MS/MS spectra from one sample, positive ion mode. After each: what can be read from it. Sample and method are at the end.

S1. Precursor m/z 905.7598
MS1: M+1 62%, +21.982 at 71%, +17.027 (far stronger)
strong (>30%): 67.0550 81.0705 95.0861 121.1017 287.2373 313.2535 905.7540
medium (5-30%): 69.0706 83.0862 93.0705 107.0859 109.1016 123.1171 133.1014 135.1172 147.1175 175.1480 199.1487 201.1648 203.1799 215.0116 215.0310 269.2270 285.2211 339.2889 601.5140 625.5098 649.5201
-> Low-mass fragments fit 147.1175 C11H15+, 135.1172 C10H15+, 133.1014 C10H13+, 123.1171 C9H15+, 121.1017 C9H13+, 109.1016 C8H13+, 107.0859 C8H11+, 95.0861 C7H11+, 93.0705 C7H9+, 83.0862 C6H11+, 81.0705 C6H9+, 69.0706 C5H9+, 67.0550 C5H7+. RT = 14.0 min

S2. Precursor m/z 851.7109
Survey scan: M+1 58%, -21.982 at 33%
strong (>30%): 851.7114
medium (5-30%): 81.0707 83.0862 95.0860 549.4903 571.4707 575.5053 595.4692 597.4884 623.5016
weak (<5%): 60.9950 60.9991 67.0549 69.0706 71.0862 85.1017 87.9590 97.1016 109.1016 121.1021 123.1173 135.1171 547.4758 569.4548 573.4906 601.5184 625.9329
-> C53H96NaO6+; most likely C53H96O6 as [M+Na]+. No structure assigned. RT = 14.0 min.
Annotated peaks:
67.0549 C5H7+
69.0706 C5H9+
71.0862 C5H11+
81.0707 C6H9+
83.0862 C6H11+
85.1017 C6H13+
95.0860 C7H11+
97.1016 C7H13+
109.1016 C8H13+
121.1021 C9H13+
123.1173 C9H15+
135.1171 C10H15+
547.4758 C35H63O4+
549.4903 C35H65O4+
569.4548 C35H62NaO4+
571.4707 C35H64NaO4+
573.4906 C37H65O4+
595.4692 C37H64NaO4+
623.5016 C39H68NaO4+
851.7114 C53H96NaO6+ (precursor)

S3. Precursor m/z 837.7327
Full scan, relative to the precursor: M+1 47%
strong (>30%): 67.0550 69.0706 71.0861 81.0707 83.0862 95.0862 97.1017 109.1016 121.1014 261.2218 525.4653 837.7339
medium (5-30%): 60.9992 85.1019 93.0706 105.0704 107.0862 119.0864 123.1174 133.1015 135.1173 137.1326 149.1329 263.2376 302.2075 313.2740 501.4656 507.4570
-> Best ion formula, uncertain: C55H97O5+. RT = 14.1 min.
Annotated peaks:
67.0550 C5H7+
69.0706 C5H9+
71.0861 C5H11+
81.0707 C6H9+
83.0862 C6H11+
85.1019 C6H13+
93.0706 C7H9+
95.0862 C7H11+
97.1017 C7H13+
105.0704 C8H9+
107.0862 C8H11+
109.1016 C8H13+
119.0864 C9H11+
121.1014 C9H13+
123.1174 C9H15+
133.1015 C10H13+
135.1173 C10H15+
137.1326 C10H17+
149.1329 C11H17+
261.2218 C18H29O+
263.2376 C18H31O+
313.2740 C19H37O3+
507.4570 C36H59O+
837.7339 C55H97O5+ (precursor)

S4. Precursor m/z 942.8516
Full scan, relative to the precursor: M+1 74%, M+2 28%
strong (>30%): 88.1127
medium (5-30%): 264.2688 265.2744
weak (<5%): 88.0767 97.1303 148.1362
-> Best ion formula, uncertain: C60H112NO6+. A better scan would help confirm this. RT = 14.1 min.
Annotated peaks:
264.2688 C18H34N+

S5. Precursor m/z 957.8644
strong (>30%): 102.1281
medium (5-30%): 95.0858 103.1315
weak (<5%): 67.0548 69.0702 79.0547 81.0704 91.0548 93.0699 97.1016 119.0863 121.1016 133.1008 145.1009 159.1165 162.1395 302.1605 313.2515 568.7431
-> Best ion formula, uncertain: C61H114NO6+. What was isolated is the M+1 isotope of that ion. RT = 14.1 min

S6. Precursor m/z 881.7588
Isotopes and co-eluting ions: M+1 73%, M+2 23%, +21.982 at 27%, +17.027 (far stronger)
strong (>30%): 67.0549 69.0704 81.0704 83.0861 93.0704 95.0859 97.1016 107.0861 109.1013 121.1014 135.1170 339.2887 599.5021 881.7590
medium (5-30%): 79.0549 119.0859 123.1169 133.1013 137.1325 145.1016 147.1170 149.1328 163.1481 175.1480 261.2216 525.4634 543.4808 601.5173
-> The ion is C57H101O6+. Likely class: Glycerolipids. This ion alone may not settle the call. RT = 14.1 min.
Annotated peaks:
67.0549 C5H7+
69.0704 C5H9+
79.0549 C6H7+
81.0704 C6H9+
83.0861 C6H11+
93.0704 C7H9+
95.0859 C7H11+
97.1016 C7H13+
107.0861 C8H11+
109.1013 C8H13+
119.0859 C9H11+
121.1014 C9H13+
123.1169 C9H15+
133.1013 C10H13+
135.1170 C10H15+
137.1325 C10H17+
145.1016 C11H13+
147.1170 C11H15+
149.1328 C11H17+
163.1481 C12H19+
175.1480 C13H19+
261.2216 C18H29O+
543.4808 C36H63O3+
881.7590 C57H101O6+ (precursor)

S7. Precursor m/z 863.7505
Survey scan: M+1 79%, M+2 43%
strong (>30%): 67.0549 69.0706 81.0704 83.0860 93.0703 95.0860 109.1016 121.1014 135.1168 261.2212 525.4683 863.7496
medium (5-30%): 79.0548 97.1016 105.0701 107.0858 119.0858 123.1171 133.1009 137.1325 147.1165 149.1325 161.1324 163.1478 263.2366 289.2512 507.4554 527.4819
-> Best ion formula, uncertain: C57H99O5+. RT = 14.1 min.
Annotated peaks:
67.0549 C5H7+
69.0706 C5H9+
79.0548 C6H7+
81.0704 C6H9+
83.0860 C6H11+
93.0703 C7H9+
95.0860 C7H11+
97.1016 C7H13+
105.0701 C8H9+
107.0858 C8H11+
109.1016 C8H13+
119.0858 C9H11+
121.1014 C9H13+
123.1171 C9H15+
133.1009 C10H13+
135.1168 C10H15+
137.1325 C10H17+
147.1165 C11H15+
149.1325 C11H17+
161.1324 C12H17+
163.1478 C12H19+
261.2212 C18H29O+
525.4683 C36H61O2+
527.4819 C36H63O2+
863.7496 C57H99O5+ (precursor)

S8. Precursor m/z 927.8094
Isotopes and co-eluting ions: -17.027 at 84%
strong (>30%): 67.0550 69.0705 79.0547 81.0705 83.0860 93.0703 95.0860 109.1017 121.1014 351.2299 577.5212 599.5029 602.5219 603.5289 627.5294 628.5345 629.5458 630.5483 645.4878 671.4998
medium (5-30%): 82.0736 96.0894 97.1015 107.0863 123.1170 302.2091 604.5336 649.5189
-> Best ion formula, uncertain: C58H107N2O6+. This ion alone may not settle the call. RT = 14.1 min.
Annotated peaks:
67.0550 C5H7+
69.0705 C5H9+
79.0547 C6H7+
81.0705 C6H9+
83.0860 C6H11+
93.0703 C7H9+
95.0860 C7H11+
97.1015 C7H13+
107.0863 C8H11+
109.1017 C8H13+
121.1014 C9H13+
123.1170 C9H15+
351.2299 C19H31N2O4+
577.5212 C37H69O4+
604.5336 C38H70NO4+
628.5345 C40H70NO4+
629.5458 C36H73N2O6+
630.5483 C40H72NO4+
645.4878 C38H65N2O6+
649.5189 C38H69N2O6+

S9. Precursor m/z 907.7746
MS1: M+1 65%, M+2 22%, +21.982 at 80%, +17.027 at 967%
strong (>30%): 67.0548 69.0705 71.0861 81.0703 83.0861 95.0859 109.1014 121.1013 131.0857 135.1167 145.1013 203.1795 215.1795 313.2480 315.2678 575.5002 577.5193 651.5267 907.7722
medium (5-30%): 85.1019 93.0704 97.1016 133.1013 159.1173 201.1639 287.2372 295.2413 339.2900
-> The ion is C59H103O6+. Likely class: Glycerolipids. This ion alone may not settle the call. RT = 14.3 min.
Annotated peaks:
67.0548 C5H7+
69.0705 C5H9+
71.0861 C5H11+
81.0703 C6H9+
83.0861 C6H11+
85.1019 C6H13+
93.0704 C7H9+
95.0859 C7H11+
97.1016 C7H13+
109.1014 C8H13+
121.1013 C9H13+
131.0857 C10H11+
133.1013 C10H13+
135.1167 C10H15+
145.1013 C11H13+
159.1173 C12H15+
201.1639 C15H21+
203.1795 C15H23+
215.1795 C16H23+
287.2372 C20H31O+
339.2900 C21H39O3+
577.5193 C37H69O4+
907.7722 C59H103O6+ (precursor)

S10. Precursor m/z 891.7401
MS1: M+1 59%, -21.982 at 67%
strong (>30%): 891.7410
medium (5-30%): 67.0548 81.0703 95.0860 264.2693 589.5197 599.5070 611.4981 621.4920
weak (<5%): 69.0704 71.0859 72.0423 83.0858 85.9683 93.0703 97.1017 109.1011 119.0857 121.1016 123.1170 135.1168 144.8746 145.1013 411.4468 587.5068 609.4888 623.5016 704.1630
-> Best ion formula, uncertain: C56H100NaO6+. Likely class: Glycerolipids. RT = 14.3 min.
Annotated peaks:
67.0548 C5H7+
69.0704 C5H9+
71.0859 C5H11+
81.0703 C6H9+
83.0858 C6H11+
93.0703 C7H9+
95.0860 C7H11+
97.1017 C7H13+
109.1011 C8H13+
119.0857 C9H11+
121.1016 C9H13+
123.1170 C9H15+
135.1168 C10H15+
145.1013 C11H13+
587.5068 C38H67O4+
599.5070 C39H67O4+
623.5016 C39H68NaO4+
891.7410 C56H100NaO6+ (precursor)

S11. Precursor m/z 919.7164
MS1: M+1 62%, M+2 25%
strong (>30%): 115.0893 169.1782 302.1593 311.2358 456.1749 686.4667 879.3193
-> Best ion formula, uncertain: C57H100KO6+. This ion alone may not settle the call. Much of the strong signal is not assigned to this ion. RT = 14.3 min

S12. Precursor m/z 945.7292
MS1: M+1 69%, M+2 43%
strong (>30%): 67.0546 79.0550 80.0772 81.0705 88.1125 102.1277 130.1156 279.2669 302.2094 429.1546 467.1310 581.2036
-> Best ion formula, uncertain: C59H102KO6+. This ion alone may not settle the call. Much of the strong signal is not assigned to this ion. RT = 14.3 min

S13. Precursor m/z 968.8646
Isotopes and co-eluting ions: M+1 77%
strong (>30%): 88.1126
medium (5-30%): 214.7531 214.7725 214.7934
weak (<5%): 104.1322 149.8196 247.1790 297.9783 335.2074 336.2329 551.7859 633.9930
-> Best ion formula, uncertain: C62H114NO6+. A better scan would help confirm this. RT = 14.3 min

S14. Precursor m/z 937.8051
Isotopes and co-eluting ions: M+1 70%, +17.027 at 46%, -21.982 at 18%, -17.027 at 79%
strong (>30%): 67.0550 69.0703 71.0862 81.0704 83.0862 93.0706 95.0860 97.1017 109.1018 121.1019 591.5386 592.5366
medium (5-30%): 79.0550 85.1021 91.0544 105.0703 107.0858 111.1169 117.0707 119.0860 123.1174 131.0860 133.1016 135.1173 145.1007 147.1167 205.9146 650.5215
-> The ion is C60H106NO6+. Likely class: Glycerolipids. What was isolated is the M+1 isotope of that ion. RT = 14.3 min

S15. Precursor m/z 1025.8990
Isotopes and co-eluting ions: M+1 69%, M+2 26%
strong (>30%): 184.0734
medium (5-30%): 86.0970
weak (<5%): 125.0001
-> Tentatively CCCCCCCCCCCCC=CC(OC(=O)CCCCCCCCCCCCCCCCCCCCC)C(COP(=O)(O)OCC[N+](C)(C)C)NC(=O)CCCCCCCCCCCCCCCC or a related isomer (C61H121N2O7P, [M+H]+). Likely class: Organonitrogen compounds. RT = 14.3 min.
Annotated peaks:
86.0970 C5H12N+
125.0001 C2H6O4P+
184.0734 C5H15NO4P+

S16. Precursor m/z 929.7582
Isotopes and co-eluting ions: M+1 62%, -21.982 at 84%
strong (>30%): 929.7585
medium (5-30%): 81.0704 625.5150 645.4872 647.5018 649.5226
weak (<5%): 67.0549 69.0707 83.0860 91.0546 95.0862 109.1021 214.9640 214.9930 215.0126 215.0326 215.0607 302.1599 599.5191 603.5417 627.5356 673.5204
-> The ion is C59H102NaO6+. Likely class: Glycerolipids. RT = 14.3 min.
Annotated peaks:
67.0549 C5H7+
69.0707 C5H9+
81.0704 C6H9+
83.0860 C6H11+
91.0546 C7H7+
95.0862 C7H11+
109.1021 C8H13+
215.0326 C10H8NaO4+
645.4872 C41H66NaO4+
647.5018 C41H68NaO4+
649.5226 C43H69O4+
673.5204 C43H70NaO4+
929.7585 C59H102NaO6+ (precursor)

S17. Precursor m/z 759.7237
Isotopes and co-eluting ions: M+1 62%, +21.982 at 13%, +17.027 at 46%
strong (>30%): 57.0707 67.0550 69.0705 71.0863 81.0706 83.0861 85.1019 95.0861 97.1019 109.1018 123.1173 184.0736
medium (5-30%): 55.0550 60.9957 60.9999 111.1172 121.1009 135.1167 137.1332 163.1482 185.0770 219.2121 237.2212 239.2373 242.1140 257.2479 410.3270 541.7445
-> Low-mass fragments fit 163.1482 C12H19+, 137.1332 C10H17+, 135.1167 C10H15+, 123.1173 C9H15+, 121.1009 C9H13+, 111.1172 C8H15+, 109.1018 C8H13+, 97.1019 C7H13+, 95.0861 C7H11+, 85.1019 C6H13+, 83.0861 C6H11+, 81.0706 C6H9+, 71.0863 C5H11+, 69.0705 C5H9+, 67.0550 C5H7+, 57.0707 C4H9+, 55.0550 C4H7+. RT = 14.3 min

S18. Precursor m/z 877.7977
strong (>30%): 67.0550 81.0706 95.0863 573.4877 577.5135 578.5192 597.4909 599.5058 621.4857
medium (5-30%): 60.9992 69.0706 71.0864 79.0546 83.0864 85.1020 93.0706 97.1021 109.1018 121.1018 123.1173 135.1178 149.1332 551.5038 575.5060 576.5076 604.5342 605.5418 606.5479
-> The ion is C54H105N2O6+. This ion alone may not settle the call. The spectrum may be mixed. RT = 14.3 min.
Annotated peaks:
67.0550 C5H7+
69.0706 C5H9+
71.0864 C5H11+
79.0546 C6H7+
81.0706 C6H9+
83.0864 C6H11+
85.1020 C6H13+
93.0706 C7H9+
95.0863 C7H11+
97.1021 C7H13+
109.1018 C8H13+
121.1018 C9H13+
123.1173 C9H15+
135.1178 C10H15+
149.1332 C11H17+
551.5038 C35H67O4+
573.4877 C32H65N2O6+
575.5060 C37H67O4+
578.5192 C36H68NO4+
604.5342 C38H70NO4+
605.5418 C38H71NO4+•
606.5479 C38H72NO4+

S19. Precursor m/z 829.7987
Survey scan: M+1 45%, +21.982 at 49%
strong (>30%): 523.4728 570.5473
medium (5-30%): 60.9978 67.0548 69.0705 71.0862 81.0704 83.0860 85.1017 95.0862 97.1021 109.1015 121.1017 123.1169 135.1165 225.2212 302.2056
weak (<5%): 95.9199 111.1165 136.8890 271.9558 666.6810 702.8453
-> Low-mass fragments fit 123.1169 C9H15+, 121.1017 C9H13+, 109.1015 C8H13+, 97.1021 C7H13+, 95.0862 C7H11+, 85.1017 C6H13+, 83.0860 C6H11+, 81.0704 C6H9+, 71.0862 C5H11+, 69.0705 C5H9+, 67.0548 C5H7+. RT = 14.3 min

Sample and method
Sample origin: Mus musculus
MS platform: Thermo Q Exactive HF-X Orbitrap
Preparation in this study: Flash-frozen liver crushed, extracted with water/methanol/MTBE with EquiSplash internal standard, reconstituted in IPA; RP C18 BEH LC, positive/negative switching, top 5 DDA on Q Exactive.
Run details: genotype: wild type; method: reversed phase C18 lipidomics, positive/negative switching; extract: water/methanol/MTBE liquid-liquid partition; material: liver; strain: C57BL/6J
Dataset: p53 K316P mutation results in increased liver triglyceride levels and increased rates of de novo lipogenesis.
